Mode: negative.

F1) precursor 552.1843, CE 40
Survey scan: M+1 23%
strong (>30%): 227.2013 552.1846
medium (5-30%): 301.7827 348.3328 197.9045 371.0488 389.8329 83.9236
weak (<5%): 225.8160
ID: Candidate ion formulas, none certain: C24H30N3O12-, score 0.36. tR 3.7 min.

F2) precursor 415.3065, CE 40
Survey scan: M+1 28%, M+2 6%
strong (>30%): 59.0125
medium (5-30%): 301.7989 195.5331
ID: Ion formula probably C23H43O6-. A better scan would help confirm this. tR 3.7 min.

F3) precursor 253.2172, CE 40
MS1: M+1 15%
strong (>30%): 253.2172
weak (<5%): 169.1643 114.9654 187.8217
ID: Ion formula probably C16H29O2-. A better scan would help confirm this. tR 3.7 min.

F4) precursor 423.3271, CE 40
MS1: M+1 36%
strong (>30%): 205.1588 [C14H21O-] 423.3287 [C29H43O2- precursor]
medium (5-30%): 301.8002 333.3000 97.0305
ID: C29H43O2-; most likely C29H44O2 as [M-H]-. No structure assigned. (p = 0.77). tR 3.8 min.
Possible structures for C29H44O2 [M-H]- (probability): Antioxidant 702, CC(C)(C)c1cc(Cc2cc(C(C)(C)C)c(O)c(C(C)(C)C)c2)cc(C(C)(C)C)c1O, p=0.27 | CC(C)(C)c1cc(Cc2cc(C(C)(C)C)cc(C(C)(C)C)c2O)c(O)c(C(C)(C)C)c1, p=0.04 | CCCCCCCc1cc(C)cc(Cc2cc(C)cc(CCCCCCC)c2O)c1O, p=0.03 | none of these, p=0.66

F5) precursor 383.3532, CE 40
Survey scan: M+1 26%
strong (>30%): 383.3532 [C24H47O3- precursor] 337.3475 [C23H45O- loss of CH2O2]
weak (<5%): 301.7950 335.3326 [C23H43O- loss of CH4O2] 83.0492 [C5H7O-] 327.7985 53.9173 296.8455 69.0334 303.0042
ID: The ion is C24H47O3-. A better scan would help confirm this. (p = 0.98). tR 3.8 min.

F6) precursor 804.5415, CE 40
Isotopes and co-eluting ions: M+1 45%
strong (>30%): 78.9578 299.2597 [C18H35O3-] 717.5084 [C39H74O9P- loss of C3H5NO2] 152.9949 [C3H6O5P-] 301.8041 281.2493 [C18H33O2-]
medium (5-30%): 435.2517 [C21H40O7P-] 804.5336 [C42H79NO11P- precursor] 253.2149 417.2448 [C31H31N-•] 475.0392 133.8446
ID: The ion is C42H79NO11P-. (p = 0.97). tR 3.8 min.

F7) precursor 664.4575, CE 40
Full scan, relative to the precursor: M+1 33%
strong (>30%): 365.3419 [C24H45O2-] 590.4192 [C31H61NO7P- loss of C3H6O2] 78.9581 [O3P-]
medium (5-30%): 224.0698 [C7H15NO5P-] 301.7885 113.1123 155.8087 113.8401 257.8009
ID: Tentatively the lipid LPC 24:1 (C32H64NO7P, [M+CH3COO]-). (p = 0.64). tR 3.8 min.

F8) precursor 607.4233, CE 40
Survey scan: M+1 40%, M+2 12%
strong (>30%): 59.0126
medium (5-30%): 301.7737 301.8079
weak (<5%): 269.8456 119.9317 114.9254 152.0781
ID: Ion formula probably C35H59O8-. A better scan would help confirm this. tR 3.8 min.

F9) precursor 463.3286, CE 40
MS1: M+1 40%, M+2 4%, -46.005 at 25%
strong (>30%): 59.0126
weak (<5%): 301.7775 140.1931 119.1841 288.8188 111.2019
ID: Ion formula probably C24H47O8-. tR 3.9 min.

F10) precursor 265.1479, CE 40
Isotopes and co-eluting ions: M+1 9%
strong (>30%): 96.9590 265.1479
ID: The ion is C12H25O4S-. A better scan would help confirm this. tR 3.9 min.

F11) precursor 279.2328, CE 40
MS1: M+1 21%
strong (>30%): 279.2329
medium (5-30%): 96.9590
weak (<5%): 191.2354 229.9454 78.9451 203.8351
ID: The ion is C18H31O2-. A better scan would help confirm this. tR 3.9 min.

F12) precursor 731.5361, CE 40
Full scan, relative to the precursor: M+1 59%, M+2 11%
strong (>30%): 78.9579 657.4988 [C36H70N2O6P- loss of C3H6O2] 168.0423 [C4H11NO4P-]
medium (5-30%): 253.2165 [C16H29O2-] 267.2328 [C17H31O2-] 301.7888 281.2487 [C18H33O2-] 644.4335
weak (<5%): 152.9953 [C3H6O5P-] 389.2091 [C19H34O6P-] 225.1859 61.9874 442.7773 119.9696
ID: The ion is C39H76N2O8P-. (p = 0.99). tR 3.9 min.

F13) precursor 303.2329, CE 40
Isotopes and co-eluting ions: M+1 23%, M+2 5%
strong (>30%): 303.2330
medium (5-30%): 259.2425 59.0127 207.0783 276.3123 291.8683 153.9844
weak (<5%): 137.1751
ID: The ion is C20H31O2-. A better scan would help confirm this. tR 3.9 min.

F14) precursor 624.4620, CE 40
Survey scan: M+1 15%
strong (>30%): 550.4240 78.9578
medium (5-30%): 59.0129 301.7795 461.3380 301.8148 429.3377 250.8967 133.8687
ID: Ion formula probably C32H67NO8P-. tR 4.0 min.

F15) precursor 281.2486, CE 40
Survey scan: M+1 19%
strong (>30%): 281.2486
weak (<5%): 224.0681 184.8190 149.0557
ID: Ion formula probably C18H33O2-. A better scan would help confirm this. tR 4.0 min.

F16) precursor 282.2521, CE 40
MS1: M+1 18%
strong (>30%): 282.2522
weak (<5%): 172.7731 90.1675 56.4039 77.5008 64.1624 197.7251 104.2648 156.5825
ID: Ion formula probably C18H33O2-. The selected precursor is its M+1 isotope peak. tR 4.0 min.

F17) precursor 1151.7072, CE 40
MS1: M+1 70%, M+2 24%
strong (>30%): 1151.7072 [C57H103N2O21- precursor] 290.0883 [C11H16NO8-]
medium (5-30%): 87.0076
weak (<5%): 126.0553 [C6H8NO2-] 301.8108 108.0443 113.0233 [C5H5O3-] 142.0502 [C6H8NO3-] 127.9662 100.0395 [C4H6NO2-] 301.7687 85.0284 101.0236 [C4H5O3-] 96.0443 109.0284 [C6H5O2-] 98.0600 82.0289 [C4H4NO-] 112.0397 [C5H6NO2-]
ID: C57H103N2O21-; most likely C57H104N2O21 as [M-H]-. No structure assigned. (p = 0.91). tR 4.1 min.
Possible structures for C57H104N2O21 [M-H]- (probability): GM3 d18:1/16:0, CCCCCCCCCCCCCC=CC(O)C(COC1OC(CO)C(OC2OC(CO)C(O)C(OC3(C(=O)O)CC(O)C(NC(C)=O)C(C(O)C(O)CO)O3)C2O)C(O)C1O)NC(=O)CCCCCCCCCCCCCCC, p=0.30 | GM3 d20:1/14:0, CCCCCCCCCCCCCCCC=CC(O)C(COC1OC(CO)C(OC2OC(CO)C(O)C(OC3(C(=O)O)CC(O)C(NC(C)=O)C(C(O)C(O)CO)O3)C2O)C(O)C1O)NC(=O)CCCCCCCCCCCCC, p=0.10 | CCCCCCCCCCCCCCC=CC(O)C(COC1OC(CO)C(OC2OC(CO)C(O)C(OC3(C(=O)O)CC(O)C(NC(C)=O)C(C(O)C(O)CO)O3)C2O)C(O)C1O)NC(=O)CCCCCCCCCCCCCC, p=0.03 | CCCCCCCCCC=CC(O)C(COC1OC(CO)C(OC2OC(CO)C(O)C(OC3(C(=O)O)CC(O)C(NC(C)=O)C(C(O)C(O)CO)O3)C2O)C(O)C1O)NC(=O)CCCCCCCCCCCCCCCCCCC, p=0.03 | none of these, p=0.54

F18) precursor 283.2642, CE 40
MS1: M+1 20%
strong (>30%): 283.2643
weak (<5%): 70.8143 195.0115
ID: Ion formula probably C18H35O2-. A better scan would help confirm this. tR 4.1 min.

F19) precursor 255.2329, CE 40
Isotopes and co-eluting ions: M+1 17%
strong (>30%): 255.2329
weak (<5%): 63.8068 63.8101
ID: Ion formula probably C16H31O2-. A better scan would help confirm this. tR 4.1 min.

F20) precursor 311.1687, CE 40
strong (>30%): 311.1686 [C17H27O3S- precursor] 183.0111 [C8H7O3S-]
medium (5-30%): 301.7942
weak (<5%): 223.2063 [C15H27O- loss of C2O2S]
ID: C17H27O3S-; most likely C17H28O3S as [M-H]-. No structure assigned. A better scan would help confirm this. (p = 0.91) The spectrum may be mixed. tR 4.1 min.
Possible structures for C17H28O3S [M-H]- (probability): 4-undecan-3-ylbenzenesulfonic acid, CCCCCCCCC(CC)c1ccc(S(=O)(=O)O)cc1, p=0.12 | 4-undecan-6-ylbenzenesulfonic acid, CCCCCC(CCCCC)c1ccc(S(=O)(=O)O)cc1, p=0.10 | C11-LAS, CCCCCCC(CCCC)c1ccc(S(=O)(=O)O)cc1, p=0.06 | 4-undecan-2-ylbenzenesulfonic acid, CCCCCCCCCC(C)c1ccc(S(=O)(=O)O)cc1, p=0.06 | none of these, p=0.66

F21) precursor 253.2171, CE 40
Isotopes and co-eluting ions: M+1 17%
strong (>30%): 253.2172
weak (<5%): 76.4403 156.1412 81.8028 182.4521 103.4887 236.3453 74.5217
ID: Ion formula probably C16H29O2-. A better scan would help confirm this. tR 4.1 min.

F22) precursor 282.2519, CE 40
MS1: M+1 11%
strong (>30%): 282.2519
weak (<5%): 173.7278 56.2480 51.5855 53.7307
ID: Ion formula probably C18H33O2-. The selected precursor is its M+1 isotope peak. tR 4.1 min.

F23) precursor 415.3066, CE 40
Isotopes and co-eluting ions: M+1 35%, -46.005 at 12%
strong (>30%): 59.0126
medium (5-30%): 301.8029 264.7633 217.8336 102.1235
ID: Ion formula probably C23H43O6-. A better scan would help confirm this. tR 4.1 min.

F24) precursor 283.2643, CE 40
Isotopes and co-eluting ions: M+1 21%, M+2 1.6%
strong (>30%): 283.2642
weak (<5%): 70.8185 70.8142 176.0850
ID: Ion formula probably C18H35O2-. A better scan would help confirm this. tR 4.1 min.

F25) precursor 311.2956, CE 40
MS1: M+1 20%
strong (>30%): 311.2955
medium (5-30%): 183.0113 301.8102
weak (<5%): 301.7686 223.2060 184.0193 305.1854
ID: Ion formula probably C20H39O2-. A better scan would help confirm this. tR 4.2 min.

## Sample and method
Species: Homo sapiens
Instrument: Thermo Q Exactive HF hybrid Orbitrap
Study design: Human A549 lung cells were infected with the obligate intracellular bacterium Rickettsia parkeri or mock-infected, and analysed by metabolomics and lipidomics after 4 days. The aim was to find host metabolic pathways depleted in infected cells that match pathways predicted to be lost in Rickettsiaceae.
This injection: strain: A549; treatment: mock infection (DMEM only); time: 4 days; material: A549 cells
Project: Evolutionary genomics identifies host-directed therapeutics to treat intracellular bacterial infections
